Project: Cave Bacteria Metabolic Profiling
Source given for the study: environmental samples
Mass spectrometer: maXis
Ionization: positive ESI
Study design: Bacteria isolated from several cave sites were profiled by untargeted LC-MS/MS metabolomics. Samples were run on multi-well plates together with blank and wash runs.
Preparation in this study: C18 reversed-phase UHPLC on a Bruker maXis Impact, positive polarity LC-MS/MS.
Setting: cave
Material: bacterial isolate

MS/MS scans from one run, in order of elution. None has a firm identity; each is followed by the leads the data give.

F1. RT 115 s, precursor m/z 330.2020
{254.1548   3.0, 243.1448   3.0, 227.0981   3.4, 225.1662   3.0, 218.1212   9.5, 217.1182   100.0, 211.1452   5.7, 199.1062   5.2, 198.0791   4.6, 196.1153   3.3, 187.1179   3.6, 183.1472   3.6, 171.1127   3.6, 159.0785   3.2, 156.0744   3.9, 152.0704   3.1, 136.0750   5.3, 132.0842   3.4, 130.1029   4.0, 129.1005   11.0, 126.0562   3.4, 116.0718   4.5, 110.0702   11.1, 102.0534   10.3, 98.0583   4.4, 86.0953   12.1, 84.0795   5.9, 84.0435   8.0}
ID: Tentative composition C15H28N3O5+. Estimated probability 0.65.
Peaks:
  m/z 84.0435 C4H6NO+
  m/z 84.0795 C5H10N+
  m/z 86.0953 C5H12N+
  m/z 98.0583 C5H8NO+
  m/z 102.0534 C4H8NO2+
  m/z 110.0702 C5H8N3+
  m/z 116.0718 C5H10NO2+
  m/z 129.1005 C6H13N2O+
  m/z 136.0750 C8H10NO+ (loss of C7H18N2O4)
  m/z 199.1062 C9H15N2O3+ (loss of C6H13NO2)
  m/z 211.1452 C11H19N2O2+ (loss of C4H9NO3)
  m/z 217.1182 C9H17N2O4+ (loss of C6H11NO)
Ranked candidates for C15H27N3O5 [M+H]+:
  Ile-Pro-Thr, CCC(C)C(N)C(=O)N1CCCC1C(=O)NC(C(=O)O)C(C)O: 0.38
  Leu-Pro-Thr, CC(C)CC(N)C(=O)N1CCCC1C(=O)NC(C(=O)O)C(C)O: 0.09
  other: 0.53

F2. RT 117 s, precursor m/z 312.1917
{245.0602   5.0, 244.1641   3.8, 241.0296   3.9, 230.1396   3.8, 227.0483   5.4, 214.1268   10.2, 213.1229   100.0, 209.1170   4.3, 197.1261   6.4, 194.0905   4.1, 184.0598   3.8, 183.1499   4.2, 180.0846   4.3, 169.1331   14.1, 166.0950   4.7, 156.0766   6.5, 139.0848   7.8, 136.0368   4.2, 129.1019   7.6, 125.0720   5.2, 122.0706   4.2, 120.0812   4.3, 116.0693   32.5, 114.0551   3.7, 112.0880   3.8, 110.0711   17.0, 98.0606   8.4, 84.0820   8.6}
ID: Tentatively Val-pro-pro, CC(C)C(N)C(=O)N1CCCC1C(=O)N1CCCC1C(=O)O or a related isomer (C15H25N3O4, [M+H]+). Estimated probability 0.55.
Peaks:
  m/z 84.0820 C5H10N+
  m/z 98.0606 C5H8NO+
  m/z 110.0711 C5H8N3+
  m/z 116.0693 C5H10NO2+ (loss of C10H16N2O2)
  m/z 120.0812 C8H10N+ (loss of C7H16N2O4)
  m/z 122.0706 C6H8N3+ (loss of C9H18O4)
  m/z 125.0720 C6H9N2O+ (loss of C9H17NO3)
  m/z 129.1019 C6H13N2O+ (loss of C9H13NO3)
  m/z 139.0848 C7H11N2O+ (loss of C8H15NO3)
  m/z 156.0766 C6H10N3O2+ (loss of C9H16O2)
  m/z 169.1331 C9H17N2O+ (loss of C6H9NO3)
  m/z 183.1499 C10H19N2O+ (loss of C5H7NO3)
  m/z 194.0905 C9H12N3O2+ (loss of C6H14O2)
  m/z 209.1170 C12H17O3+ (loss of C3H9N3O)
  m/z 213.1229 C10H17N2O3+ (loss of C5H9NO)
Ranked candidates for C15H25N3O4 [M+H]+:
  Val-pro-pro, CC(C)C(N)C(=O)N1CCCC1C(=O)N1CCCC1C(=O)O: 0.55
  other: 0.45

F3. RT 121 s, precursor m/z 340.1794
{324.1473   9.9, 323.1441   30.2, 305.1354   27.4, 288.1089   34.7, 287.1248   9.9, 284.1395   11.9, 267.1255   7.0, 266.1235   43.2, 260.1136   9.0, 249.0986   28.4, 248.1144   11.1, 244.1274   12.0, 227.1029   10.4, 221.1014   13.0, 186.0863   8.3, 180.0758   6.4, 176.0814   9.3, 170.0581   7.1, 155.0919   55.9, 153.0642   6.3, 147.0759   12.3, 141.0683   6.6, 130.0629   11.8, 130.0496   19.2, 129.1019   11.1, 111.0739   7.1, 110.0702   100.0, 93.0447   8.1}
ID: Not annotated.

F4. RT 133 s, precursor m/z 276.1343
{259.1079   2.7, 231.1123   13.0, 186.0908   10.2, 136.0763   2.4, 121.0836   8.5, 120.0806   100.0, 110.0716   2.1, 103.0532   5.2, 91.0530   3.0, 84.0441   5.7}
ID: Tentatively Cyclo(S-Phe-S-Gln), NC(=O)CCC1NC(=O)C(Cc2ccccc2)NC1=O or a related isomer (C14H17N3O3, [M+H]+). Class: Carboxylic acids and derivatives. Estimated probability 0.66.
Peaks:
  m/z 84.0441 C4H6NO+ (loss of C10H12N2O2)
  m/z 103.0532 C8H7+ (loss of C6H11N3O3)
  m/z 120.0806 C8H10N+ (loss of C6H8N2O3)
  m/z 186.0908 C12H12NO+ (loss of C2H6N2O2)
  m/z 231.1123 C13H15N2O2+ (loss of CH3NO)
Ranked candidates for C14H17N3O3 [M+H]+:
  Cyclo(S-Phe-S-Gln), NC(=O)CCC1NC(=O)C(Cc2ccccc2)NC1=O: 0.66
  other: 0.34

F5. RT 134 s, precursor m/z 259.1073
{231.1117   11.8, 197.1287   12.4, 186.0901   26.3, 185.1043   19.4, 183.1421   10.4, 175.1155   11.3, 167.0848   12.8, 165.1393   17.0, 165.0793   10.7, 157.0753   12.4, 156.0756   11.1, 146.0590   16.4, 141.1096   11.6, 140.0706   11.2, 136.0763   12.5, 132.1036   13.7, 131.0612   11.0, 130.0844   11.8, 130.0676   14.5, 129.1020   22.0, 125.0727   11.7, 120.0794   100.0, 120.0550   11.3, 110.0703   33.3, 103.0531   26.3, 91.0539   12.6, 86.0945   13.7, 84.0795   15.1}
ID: Neutral losses: CO to 231.1117. By mass alone: 132.1036 C6H14NO2+, 125.0727 C6H9N2O+, 84.0795 C5H10N+. Often a marker: 84.0795 (lysine or pipecolate immonium); isomers are possible.

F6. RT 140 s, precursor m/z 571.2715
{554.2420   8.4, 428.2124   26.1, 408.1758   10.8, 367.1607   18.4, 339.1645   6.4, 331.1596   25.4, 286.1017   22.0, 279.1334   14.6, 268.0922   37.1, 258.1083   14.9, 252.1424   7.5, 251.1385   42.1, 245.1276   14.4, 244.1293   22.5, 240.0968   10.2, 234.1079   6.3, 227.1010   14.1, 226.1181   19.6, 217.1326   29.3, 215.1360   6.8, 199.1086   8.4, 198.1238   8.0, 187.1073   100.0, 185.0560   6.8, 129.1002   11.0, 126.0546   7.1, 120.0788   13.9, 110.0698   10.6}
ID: Tentative composition C24H39N6O10+. This scan alone may not settle the call. Estimated probability 0.75.
Peaks:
  m/z 110.0698 C5H8N3+
  m/z 126.0546 C6H8NO2+
  m/z 187.1073 C8H15N2O3+
  m/z 198.1238 C9H16N3O2+
  m/z 199.1086 C9H15N2O3+
  m/z 217.1326 C13H17N2O+
  m/z 226.1181 C10H16N3O3+
  m/z 234.1079 C8H16N3O5+
  m/z 244.1293 C10H18N3O4+
  m/z 245.1276 C14H17N2O2+
  m/z 251.1385 C13H19N2O3+
  m/z 258.1083 C10H16N3O5+
  m/z 428.2124 C18H30N5O7+ (loss of C6H9NO3)
  m/z 554.2420 C24H36N5O10+ (loss of NH3)

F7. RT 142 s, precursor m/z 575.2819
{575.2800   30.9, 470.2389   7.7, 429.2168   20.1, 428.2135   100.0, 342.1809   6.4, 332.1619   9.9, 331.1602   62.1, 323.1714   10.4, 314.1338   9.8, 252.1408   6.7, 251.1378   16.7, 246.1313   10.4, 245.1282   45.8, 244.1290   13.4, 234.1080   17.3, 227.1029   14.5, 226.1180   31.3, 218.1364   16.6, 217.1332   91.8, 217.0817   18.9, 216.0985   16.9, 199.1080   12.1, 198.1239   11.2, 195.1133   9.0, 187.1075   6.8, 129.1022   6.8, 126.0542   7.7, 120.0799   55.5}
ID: Likely NC(=O)CCC(NC(=O)C1CCCN1C(=O)C1CCCN1C(=O)C(N)Cc1ccccc1)C(=O)NC(CO)C(=O)O or a close isomer (C27H38N6O8, [M+H]+). Class: Polypeptides. Estimated probability 0.76.
Peaks:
  m/z 120.0799 C8H10N+
  m/z 126.0542 C6H8NO2+
  m/z 129.1022 C6H13N2O+
  m/z 187.1075 C8H15N2O3+
  m/z 195.1133 C10H15N2O2+
  m/z 198.1239 C9H16N3O2+
  m/z 199.1080 C9H15N2O3+
  m/z 216.0985 C8H14N3O4+
  m/z 217.1332 C13H17N2O+
  m/z 226.1180 C10H16N3O3+
  m/z 234.1080 C8H16N3O5+
  m/z 244.1290 C10H18N3O4+
  m/z 245.1282 C14H17N2O2+
  m/z 470.2389 C24H32N5O5+ (loss of C3H7NO3)
  m/z 575.2800 C27H39N6O8+ precursor
Ranked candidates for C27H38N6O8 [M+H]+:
  NC(=O)CCC(NC(=O)C1CCCN1C(=O)C1CCCN1C(=O)C(N)Cc1ccccc1)C(=O)NC(CO)C(=O)O: 0.76
  other: 0.24

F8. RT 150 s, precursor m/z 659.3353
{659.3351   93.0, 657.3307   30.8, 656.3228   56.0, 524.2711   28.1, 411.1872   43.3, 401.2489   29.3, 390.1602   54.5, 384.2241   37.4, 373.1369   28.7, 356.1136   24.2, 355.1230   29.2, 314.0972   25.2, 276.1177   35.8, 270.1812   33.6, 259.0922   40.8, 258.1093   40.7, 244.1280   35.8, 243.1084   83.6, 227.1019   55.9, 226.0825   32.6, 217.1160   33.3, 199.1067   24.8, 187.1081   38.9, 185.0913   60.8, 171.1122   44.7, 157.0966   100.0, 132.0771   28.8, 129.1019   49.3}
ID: Ion C27H47N8O11+, likely [M+H]+ of C27H46N8O11; structure open. This scan alone may not settle the call. Estimated probability 0.83.
Peaks:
  m/z 129.1019 C6H13N2O+
  m/z 132.0771 C4H10N3O2+
  m/z 157.0966 C7H13N2O2+
  m/z 187.1081 C8H15N2O3+
  m/z 270.1812 C13H24N3O3+
  m/z 373.1369 C14H21N4O8+
Ranked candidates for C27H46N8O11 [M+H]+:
  CCC(C)C(N)C(=O)NCC(=O)NC(C(=O)NC(CC(N)=O)C(=O)NC(CCC(N)=O)C(=O)NC(CCC(=O)O)C(=O)O)C(C)C (in silico): 0.13
  other: 0.87

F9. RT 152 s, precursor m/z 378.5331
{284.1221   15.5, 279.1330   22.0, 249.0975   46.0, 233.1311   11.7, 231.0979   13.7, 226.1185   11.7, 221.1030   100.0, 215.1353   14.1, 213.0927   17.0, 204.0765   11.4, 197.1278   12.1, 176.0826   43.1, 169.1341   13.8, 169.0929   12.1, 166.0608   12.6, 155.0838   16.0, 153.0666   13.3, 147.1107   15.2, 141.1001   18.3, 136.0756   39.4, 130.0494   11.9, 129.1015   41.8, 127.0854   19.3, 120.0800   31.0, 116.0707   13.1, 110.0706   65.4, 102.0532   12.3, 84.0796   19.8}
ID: By mass alone: 116.0707 C5H10NO2+, 102.0532 C4H8NO2+, 84.0796 C5H10N+. Often a marker: 84.0796 (lysine or pipecolate immonium); isomers are possible.

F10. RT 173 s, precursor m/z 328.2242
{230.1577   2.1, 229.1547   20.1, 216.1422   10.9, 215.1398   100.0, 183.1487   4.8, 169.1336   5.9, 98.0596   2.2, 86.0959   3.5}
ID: Tentatively CCC(C)C(NC(=O)C1CCCN1C(=O)C(N)C(C)C)C(=O)O or a related isomer (C16H29N3O4, [M+H]+). Estimated probability 0.52.
Peaks:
  m/z 169.1336 C9H17N2O+ (loss of C7H13NO3)
  m/z 183.1487 C10H19N2O+ (loss of C6H11NO3)
  m/z 215.1398 C10H19N2O3+ (loss of C6H11NO)
  m/z 229.1547 C11H21N2O3+ (loss of C5H9NO)
Ranked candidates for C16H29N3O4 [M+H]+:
  Ile-Pro-Val, CCC(C)C(N)C(=O)N1CCCC1C(=O)NC(C(=O)O)C(C)C: 0.29
  Leu-Pro-Val, CC(C)CC(N)C(=O)N1CCCC1C(=O)NC(C(=O)O)C(C)C: 0.10
  CCC(C)C(NC(=O)C1CCCN1C(=O)C(N)C(C)C)C(=O)O: 0.03
  other: 0.58

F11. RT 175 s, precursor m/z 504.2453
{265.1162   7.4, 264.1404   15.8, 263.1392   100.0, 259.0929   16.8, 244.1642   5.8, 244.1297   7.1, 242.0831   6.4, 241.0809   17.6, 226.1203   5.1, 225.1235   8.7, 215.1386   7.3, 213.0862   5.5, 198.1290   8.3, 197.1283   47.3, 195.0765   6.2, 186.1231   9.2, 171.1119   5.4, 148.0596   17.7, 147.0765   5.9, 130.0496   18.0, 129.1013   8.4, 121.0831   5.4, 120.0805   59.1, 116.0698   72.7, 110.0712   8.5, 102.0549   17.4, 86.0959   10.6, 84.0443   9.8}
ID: By mass alone: 116.0698 C5H10NO2+, 102.0549 C4H8NO2+, 86.0959 C5H12N+.

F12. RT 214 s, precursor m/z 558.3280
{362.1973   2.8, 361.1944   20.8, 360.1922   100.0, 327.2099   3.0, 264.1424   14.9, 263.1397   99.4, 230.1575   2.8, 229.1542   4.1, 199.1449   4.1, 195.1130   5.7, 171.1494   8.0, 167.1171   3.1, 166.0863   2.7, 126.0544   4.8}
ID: Likely CC(C)C(N)C(=O)NC(C(=O)N1CCCC1C(=O)N1CCCC1C(=O)NC(Cc1ccccc1)C(=O)O)C(C)C or a close isomer (C29H43N5O6, [M+H]+). Estimated probability 0.78.
Peaks:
  m/z 126.0544 C6H8NO2+
  m/z 171.1494 C9H19N2O+
  m/z 195.1130 C10H15N2O2+
  m/z 199.1449 C10H19N2O2+
  m/z 229.1542 C11H21N2O3+
  m/z 263.1397 C14H19N2O3+
Ranked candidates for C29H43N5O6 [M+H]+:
  CC(C)C(N)C(=O)NC(C(=O)N1CCCC1C(=O)N1CCCC1C(=O)NC(Cc1ccccc1)C(=O)O)C(C)C: 0.78
  other: 0.22

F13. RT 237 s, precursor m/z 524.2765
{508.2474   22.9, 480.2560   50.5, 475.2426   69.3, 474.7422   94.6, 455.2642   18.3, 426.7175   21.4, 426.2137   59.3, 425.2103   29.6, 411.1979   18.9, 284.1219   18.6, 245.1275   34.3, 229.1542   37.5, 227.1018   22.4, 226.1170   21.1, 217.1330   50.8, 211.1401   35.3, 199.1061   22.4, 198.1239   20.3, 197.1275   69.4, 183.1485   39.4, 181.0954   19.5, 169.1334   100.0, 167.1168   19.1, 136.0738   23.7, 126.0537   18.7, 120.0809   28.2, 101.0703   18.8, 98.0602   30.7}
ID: By mass alone: 101.0703 C4H9N2O+.

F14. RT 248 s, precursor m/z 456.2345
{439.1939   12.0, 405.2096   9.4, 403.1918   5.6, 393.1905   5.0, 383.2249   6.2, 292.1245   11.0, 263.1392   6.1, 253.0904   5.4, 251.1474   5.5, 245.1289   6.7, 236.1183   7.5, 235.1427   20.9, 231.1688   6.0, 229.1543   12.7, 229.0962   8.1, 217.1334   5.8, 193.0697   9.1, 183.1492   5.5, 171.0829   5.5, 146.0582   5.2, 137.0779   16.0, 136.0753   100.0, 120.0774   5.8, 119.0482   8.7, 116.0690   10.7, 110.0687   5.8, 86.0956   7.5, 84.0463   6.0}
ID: By mass alone: 116.0690 C5H10NO2+, 86.0956 C5H12N+, 84.0463 C4H6NO+. Ranked ion formulas (unconfirmed): C21H34N3O8+, score 0.30.

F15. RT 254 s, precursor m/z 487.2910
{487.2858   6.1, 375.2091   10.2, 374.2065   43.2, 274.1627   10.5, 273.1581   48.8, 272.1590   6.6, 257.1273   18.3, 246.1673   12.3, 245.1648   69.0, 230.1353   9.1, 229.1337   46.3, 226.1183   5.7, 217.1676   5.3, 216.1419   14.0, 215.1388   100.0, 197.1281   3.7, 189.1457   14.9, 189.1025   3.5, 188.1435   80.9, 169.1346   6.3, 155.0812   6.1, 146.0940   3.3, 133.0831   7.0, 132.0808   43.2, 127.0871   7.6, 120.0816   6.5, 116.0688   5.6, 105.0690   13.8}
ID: Ion C26H39N4O5+, likely [M+H]+ of C26H38N4O5; structure open. Estimated probability 0.76.
Peaks:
  m/z 105.0690 C8H9+
  m/z 120.0816 C8H10N+
  m/z 127.0871 C6H11N2O+
  m/z 132.0808 C9H10N+
  m/z 155.0812 C7H11N2O2+
  m/z 169.1346 C9H17N2O+
  m/z 188.1435 C13H18N+
  m/z 215.1388 C10H19N2O3+
  m/z 226.1183 C10H16N3O3+
  m/z 229.1337 C14H17N2O+
  m/z 245.1648 C15H21N2O+
  m/z 272.1590 C12H22N3O4+
  m/z 374.2065 C20H28N3O4+ (loss of C6H11NO)

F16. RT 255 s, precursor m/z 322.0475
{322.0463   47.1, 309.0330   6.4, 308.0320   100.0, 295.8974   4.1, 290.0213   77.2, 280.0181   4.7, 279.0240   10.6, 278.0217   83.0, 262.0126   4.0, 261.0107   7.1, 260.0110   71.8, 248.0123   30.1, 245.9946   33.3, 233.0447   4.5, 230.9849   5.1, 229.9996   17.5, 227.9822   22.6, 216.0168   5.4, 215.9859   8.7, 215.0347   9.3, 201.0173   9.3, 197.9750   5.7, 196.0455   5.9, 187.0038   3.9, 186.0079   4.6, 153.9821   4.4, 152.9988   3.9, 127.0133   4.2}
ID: Neutral losses: CH4O to 290.0213. Ranked ion formulas (unconfirmed): C13H12N3O5S+, score 0.15.

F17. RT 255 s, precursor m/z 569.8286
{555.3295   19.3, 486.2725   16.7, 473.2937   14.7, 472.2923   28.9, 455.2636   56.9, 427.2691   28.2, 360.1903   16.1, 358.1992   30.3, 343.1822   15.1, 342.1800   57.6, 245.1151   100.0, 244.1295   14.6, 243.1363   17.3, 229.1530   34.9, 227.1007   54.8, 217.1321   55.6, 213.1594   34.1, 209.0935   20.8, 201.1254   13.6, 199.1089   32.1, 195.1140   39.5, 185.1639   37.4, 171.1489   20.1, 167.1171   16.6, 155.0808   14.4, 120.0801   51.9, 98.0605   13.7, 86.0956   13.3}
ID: By mass alone: 86.0956 C5H12N+.

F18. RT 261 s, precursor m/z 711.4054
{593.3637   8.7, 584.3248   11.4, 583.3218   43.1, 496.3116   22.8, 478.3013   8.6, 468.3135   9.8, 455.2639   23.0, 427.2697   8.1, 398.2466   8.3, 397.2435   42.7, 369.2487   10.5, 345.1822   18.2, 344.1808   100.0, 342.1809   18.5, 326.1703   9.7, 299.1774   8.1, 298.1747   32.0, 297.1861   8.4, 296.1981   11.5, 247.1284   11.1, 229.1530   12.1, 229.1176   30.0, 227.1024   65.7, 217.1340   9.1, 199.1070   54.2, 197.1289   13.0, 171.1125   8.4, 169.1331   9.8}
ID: Not annotated.

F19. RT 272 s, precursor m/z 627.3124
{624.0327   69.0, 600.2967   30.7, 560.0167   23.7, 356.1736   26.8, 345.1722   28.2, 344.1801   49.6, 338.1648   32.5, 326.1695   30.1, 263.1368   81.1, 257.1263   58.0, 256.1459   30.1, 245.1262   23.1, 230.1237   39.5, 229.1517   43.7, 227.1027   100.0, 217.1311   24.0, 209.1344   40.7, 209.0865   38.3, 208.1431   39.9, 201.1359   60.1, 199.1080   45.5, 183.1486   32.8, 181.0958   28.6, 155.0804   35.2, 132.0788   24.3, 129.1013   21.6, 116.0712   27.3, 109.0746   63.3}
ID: By mass alone: 116.0712 C5H10NO2+.
